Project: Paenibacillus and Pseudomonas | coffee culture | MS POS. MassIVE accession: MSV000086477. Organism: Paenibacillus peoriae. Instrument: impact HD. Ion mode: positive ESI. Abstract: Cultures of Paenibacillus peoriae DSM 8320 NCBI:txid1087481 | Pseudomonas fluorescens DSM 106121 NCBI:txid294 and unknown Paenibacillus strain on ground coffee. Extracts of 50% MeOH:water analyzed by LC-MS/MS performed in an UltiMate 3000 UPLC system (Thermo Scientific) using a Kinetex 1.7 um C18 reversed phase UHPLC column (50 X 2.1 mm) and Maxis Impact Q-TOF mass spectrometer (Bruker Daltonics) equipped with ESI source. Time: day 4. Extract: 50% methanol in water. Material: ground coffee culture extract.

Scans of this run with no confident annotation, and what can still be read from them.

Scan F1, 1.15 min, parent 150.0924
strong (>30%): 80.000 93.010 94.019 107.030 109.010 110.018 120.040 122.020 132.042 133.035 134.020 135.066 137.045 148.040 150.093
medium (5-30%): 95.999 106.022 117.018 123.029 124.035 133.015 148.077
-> Tentative composition C9H12NO+. A better scan would help confirm this. Some main peaks are unassigned, so the spectrum may be mixed.

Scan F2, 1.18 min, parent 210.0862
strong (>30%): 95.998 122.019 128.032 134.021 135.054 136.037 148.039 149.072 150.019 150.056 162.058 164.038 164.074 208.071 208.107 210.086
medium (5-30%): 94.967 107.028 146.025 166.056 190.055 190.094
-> Losses from the precursor: C2H5NO2 to 135.054.

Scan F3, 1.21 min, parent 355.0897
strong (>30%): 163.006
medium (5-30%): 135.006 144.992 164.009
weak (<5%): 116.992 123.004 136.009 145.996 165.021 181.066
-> Ranked ion formulas (unconfirmed): C16H14F3N2O4+, score 0.14.

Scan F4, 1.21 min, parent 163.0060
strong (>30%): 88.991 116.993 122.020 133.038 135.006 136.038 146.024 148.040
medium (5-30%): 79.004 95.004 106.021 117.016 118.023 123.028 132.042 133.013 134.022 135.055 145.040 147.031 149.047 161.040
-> Likely metal adduct ion. (p = 0.54)

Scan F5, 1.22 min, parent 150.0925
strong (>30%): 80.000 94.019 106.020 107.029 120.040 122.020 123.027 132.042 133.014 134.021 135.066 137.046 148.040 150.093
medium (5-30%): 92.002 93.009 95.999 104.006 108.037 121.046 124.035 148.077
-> Tentative composition C9H12NO+. A better scan would help confirm this. Some main peaks are unassigned, so the spectrum may be mixed.

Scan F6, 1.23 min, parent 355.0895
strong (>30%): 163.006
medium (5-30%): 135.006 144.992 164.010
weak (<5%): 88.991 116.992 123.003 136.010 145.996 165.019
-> Ranked ion formulas (unconfirmed): C16H14F3N2O4+, score 0.09.

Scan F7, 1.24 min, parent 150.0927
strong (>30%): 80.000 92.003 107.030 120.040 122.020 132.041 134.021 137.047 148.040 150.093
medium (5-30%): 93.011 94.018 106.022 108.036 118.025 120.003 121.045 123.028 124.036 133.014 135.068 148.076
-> Tentative composition C9H12NO+. A better scan would help confirm this. Some main peaks are unassigned, so the spectrum may be mixed.

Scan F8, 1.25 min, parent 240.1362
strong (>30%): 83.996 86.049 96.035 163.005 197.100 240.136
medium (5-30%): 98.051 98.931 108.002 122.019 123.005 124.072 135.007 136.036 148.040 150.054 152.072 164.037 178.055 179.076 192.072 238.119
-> Low-mass fragments fit 152.072 C8H10NO2+.

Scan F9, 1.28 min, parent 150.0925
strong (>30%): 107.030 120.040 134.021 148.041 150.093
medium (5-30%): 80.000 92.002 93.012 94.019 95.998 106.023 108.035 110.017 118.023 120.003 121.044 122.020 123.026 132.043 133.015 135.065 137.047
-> Tentative composition C9H12NO+. A better scan would help confirm this. Some main peaks are unassigned, so the spectrum may be mixed.

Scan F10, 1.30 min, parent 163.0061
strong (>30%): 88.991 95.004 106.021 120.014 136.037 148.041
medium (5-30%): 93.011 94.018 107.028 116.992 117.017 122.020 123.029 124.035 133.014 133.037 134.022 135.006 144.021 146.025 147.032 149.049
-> Likely metal adduct ion. (p = 0.54)

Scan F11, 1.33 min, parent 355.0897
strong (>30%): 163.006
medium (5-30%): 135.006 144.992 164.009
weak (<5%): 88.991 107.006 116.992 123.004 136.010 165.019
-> Ranked ion formulas (unconfirmed): C16H14F3N2O4+, score 0.14.

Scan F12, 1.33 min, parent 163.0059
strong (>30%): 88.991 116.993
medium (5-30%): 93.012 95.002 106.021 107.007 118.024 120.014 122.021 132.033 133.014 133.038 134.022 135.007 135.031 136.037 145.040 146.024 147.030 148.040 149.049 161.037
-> Likely metal adduct ion. (p = 0.54)

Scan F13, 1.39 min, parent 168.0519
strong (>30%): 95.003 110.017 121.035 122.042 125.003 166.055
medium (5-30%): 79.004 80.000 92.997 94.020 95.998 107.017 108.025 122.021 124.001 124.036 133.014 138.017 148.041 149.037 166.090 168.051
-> Losses from the precursor: H2O + NH3 to 133.014.

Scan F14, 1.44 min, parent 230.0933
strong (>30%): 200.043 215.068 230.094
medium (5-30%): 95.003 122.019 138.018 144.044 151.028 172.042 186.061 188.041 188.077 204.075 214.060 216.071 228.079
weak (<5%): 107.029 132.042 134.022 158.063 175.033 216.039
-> Tentative composition C12H12N3O2+.

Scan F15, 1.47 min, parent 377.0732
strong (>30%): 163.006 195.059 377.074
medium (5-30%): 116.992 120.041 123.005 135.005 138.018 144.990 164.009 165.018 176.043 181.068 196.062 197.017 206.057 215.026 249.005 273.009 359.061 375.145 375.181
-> Losses from the precursor: H2O to 359.061.

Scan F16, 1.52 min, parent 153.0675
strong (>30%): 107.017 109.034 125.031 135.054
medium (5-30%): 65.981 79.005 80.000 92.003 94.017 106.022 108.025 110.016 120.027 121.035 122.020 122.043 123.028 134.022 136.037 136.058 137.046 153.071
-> Tentative composition C7H9N2O2+. This spectrum alone may not be enough to confirm it. Some main peaks are unassigned, so the spectrum may be mixed.

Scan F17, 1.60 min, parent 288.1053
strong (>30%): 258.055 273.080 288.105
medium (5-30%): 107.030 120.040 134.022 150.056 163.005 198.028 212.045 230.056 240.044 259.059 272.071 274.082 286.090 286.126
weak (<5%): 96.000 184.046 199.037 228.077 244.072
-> Ranked ion formulas (unconfirmed): C16H15FNO3+, score 0.29.

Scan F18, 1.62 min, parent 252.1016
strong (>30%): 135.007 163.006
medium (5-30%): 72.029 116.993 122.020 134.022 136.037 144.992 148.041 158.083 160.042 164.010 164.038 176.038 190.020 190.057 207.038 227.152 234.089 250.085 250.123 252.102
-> Ranked ion formulas (unconfirmed): C8H18N3O4S+, score 0.08.

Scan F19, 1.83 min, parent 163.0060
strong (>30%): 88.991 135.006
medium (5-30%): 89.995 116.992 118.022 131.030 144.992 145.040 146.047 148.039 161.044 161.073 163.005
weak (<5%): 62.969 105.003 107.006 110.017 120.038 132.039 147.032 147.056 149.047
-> Likely metal adduct ion. (p = 0.52)

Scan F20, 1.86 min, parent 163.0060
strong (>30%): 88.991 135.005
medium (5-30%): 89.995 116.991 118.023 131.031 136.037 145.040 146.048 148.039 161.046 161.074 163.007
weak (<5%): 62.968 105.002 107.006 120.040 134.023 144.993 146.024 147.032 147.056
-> Likely metal adduct ion. (p = 0.52)

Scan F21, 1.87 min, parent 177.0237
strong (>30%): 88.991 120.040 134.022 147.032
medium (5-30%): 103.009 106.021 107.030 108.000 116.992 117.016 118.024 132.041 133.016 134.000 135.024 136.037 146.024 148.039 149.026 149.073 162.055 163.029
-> Reads as calcium adduct ion (CaC5H12NOCl+). (p = 0.59)

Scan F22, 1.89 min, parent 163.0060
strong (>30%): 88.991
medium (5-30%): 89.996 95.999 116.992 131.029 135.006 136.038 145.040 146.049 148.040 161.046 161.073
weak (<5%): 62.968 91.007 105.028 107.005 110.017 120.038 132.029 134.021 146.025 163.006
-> Likely metal adduct ion. (p = 0.52)
